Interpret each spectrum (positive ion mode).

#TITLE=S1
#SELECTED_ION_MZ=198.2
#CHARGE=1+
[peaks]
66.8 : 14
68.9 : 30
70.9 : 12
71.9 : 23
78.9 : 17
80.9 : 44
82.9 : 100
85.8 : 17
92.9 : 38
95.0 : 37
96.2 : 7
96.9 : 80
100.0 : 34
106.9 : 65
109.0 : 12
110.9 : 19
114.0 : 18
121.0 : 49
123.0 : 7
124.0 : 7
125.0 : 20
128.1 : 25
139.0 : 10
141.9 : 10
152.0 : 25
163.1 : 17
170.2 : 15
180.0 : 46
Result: Ion formula probably C12H24NO+. This spectrum alone may not be enough to confirm it. Eluted at 3695 s. Collision energy 35.

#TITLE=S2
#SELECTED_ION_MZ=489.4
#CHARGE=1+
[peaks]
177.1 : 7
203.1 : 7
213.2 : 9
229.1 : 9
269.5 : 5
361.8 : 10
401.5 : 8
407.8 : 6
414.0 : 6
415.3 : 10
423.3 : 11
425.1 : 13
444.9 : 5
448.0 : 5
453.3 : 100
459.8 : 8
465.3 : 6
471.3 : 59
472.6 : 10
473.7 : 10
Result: Ion formula probably C30H49O5+. This spectrum alone may not be enough to confirm it. Eluted at 3649 s. Collision energy 35.

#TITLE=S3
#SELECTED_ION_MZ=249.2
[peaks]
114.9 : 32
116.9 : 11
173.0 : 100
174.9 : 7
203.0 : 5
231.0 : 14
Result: Ion formula probably C13H29O4+. This spectrum alone may not be enough to confirm it. Eluted at 3621 s. Collision energy 35.

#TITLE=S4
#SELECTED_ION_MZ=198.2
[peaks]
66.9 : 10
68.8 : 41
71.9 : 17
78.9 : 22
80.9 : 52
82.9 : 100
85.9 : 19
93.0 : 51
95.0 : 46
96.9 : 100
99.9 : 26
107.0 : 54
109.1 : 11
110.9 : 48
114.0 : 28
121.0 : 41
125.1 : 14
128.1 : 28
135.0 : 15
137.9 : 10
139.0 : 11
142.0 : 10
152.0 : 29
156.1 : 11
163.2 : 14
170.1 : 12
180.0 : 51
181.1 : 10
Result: Ion formula probably C12H24NO+. This spectrum alone may not be enough to confirm it. Eluted at 3626 s. Collision energy 35.

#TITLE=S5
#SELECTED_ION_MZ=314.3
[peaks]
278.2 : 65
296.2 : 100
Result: Ion formula probably C18H36NO3+. This spectrum alone may not be enough to confirm it. Eluted at 3686 s. Collision energy 35.

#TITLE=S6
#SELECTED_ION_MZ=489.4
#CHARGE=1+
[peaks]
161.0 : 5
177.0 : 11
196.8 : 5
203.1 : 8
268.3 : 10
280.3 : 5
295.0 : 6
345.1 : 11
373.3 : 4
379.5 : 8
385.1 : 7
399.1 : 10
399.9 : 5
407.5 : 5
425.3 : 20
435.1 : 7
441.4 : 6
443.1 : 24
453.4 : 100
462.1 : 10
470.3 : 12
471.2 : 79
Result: Ion formula probably C30H49O5+. This spectrum alone may not be enough to confirm it. Eluted at 3647 s. Collision energy 35.

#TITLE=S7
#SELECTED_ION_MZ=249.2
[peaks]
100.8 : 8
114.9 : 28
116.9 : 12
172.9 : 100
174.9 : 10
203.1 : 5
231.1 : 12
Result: Ion formula probably C13H29O4+. This spectrum alone may not be enough to confirm it. Eluted at 3711 s. Collision energy 35.

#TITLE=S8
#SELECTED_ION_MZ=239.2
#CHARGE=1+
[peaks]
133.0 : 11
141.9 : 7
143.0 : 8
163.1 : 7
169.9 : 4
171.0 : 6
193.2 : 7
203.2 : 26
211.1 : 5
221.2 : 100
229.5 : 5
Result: Ion formula probably C15H27O2+. This spectrum alone may not be enough to confirm it. Eluted at 3621 s. Collision energy 35.

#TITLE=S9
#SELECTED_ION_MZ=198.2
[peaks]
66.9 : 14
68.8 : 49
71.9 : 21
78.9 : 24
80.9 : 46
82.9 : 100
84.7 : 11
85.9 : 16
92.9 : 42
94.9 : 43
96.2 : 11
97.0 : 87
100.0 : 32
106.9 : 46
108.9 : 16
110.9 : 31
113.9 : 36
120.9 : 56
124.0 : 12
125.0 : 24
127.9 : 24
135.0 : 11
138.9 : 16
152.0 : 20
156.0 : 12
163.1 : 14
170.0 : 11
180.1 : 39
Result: Ion formula probably C12H24NO+. This spectrum alone may not be enough to confirm it. Eluted at 3660 s. Collision energy 35.

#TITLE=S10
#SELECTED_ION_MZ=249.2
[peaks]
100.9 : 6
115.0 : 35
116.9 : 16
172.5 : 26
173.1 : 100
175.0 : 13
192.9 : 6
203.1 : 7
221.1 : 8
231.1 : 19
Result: Ion formula probably C13H29O4+. This spectrum alone may not be enough to confirm it. Eluted at 3685 s. Collision energy 35.

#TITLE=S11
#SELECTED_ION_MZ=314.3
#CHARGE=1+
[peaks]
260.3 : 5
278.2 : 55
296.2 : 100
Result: Ion formula probably C18H36NO3+. This spectrum alone may not be enough to confirm it. Eluted at 3689 s. Collision energy 35.

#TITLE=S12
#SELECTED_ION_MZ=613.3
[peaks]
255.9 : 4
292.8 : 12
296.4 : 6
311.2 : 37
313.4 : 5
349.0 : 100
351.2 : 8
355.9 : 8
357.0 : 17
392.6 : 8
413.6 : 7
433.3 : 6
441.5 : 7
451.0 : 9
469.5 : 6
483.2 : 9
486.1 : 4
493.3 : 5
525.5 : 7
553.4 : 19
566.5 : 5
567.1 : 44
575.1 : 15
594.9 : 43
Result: Ion formula probably C34H37N4O7+. This spectrum alone may not be enough to confirm it. Eluted at 3613 s. Collision energy 35.

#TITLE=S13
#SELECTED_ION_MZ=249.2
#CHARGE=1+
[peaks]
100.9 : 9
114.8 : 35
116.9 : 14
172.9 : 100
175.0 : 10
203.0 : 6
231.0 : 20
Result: Ion formula probably C13H29O4+. This spectrum alone may not be enough to confirm it. Eluted at 3655 s. Collision energy 35.

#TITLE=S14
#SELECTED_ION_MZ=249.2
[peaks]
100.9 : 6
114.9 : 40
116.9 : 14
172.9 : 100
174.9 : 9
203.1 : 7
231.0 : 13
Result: Ion formula probably C13H29O4+. This spectrum alone may not be enough to confirm it. Eluted at 3659 s. Collision energy 35.

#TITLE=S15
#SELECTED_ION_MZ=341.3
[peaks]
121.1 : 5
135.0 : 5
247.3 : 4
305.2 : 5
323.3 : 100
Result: Ion formula probably C23H33O2+. This spectrum alone may not be enough to confirm it. Eluted at 3683 s. Collision energy 35.

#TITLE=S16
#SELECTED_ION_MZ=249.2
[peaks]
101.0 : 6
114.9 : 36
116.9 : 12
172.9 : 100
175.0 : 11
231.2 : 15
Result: Ion formula probably C13H29O4+. This spectrum alone may not be enough to confirm it. Eluted at 3690 s. Collision energy 35.

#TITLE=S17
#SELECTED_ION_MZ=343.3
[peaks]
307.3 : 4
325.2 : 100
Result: Ion formula probably C20H39O2S+. This spectrum alone may not be enough to confirm it. Eluted at 3653 s. Collision energy 35.

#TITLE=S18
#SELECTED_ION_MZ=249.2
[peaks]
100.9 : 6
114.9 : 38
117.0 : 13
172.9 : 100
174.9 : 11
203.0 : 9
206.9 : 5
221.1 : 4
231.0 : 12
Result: Ion formula probably C13H29O4+. This spectrum alone may not be enough to confirm it. Eluted at 3625 s. Collision energy 35.

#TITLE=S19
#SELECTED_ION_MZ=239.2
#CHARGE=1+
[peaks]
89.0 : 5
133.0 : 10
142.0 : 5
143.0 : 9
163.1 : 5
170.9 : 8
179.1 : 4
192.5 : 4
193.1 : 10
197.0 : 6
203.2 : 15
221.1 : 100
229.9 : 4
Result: Ion formula probably C15H27O2+. This spectrum alone may not be enough to confirm it. Eluted at 3626 s. Collision energy 35.

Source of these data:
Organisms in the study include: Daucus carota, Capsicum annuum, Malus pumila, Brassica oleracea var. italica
Acquired on: LTQ-FT (Thermo Fisher Scientific)
Sample metadata: isolate: KDRI2022_SE62_KP015; organism: Fragaria x ananassa; tissue: fruit
Title: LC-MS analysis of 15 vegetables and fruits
